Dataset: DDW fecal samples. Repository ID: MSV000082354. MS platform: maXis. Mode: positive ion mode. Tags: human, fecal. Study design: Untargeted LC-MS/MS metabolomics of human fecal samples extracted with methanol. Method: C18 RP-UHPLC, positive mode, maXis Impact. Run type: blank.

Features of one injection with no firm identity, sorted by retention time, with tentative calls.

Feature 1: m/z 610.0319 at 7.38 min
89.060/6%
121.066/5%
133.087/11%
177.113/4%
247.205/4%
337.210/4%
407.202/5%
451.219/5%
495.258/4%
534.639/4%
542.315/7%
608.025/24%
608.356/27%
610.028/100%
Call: Low-mass fragments fit 133.087 C6H13O3+, 89.060 C4H9O2+. Commonly read as 133.087 (polyethylene glycol unit), 89.060 (polyethylene glycol unit), though other structures fit.

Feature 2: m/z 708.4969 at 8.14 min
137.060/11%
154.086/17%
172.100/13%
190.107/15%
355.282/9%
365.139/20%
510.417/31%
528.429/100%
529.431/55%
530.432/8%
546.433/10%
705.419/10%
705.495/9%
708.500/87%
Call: Losses from the precursor: C6H12O6 to 528.429. Ranked ion formulas (unconfirmed): C40H71NO7P+ (89% of fragment height).

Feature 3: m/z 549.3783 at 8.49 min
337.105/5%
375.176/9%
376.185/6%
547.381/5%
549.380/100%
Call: Ion formula probably C32H53O7+. This scan alone may not settle the call.
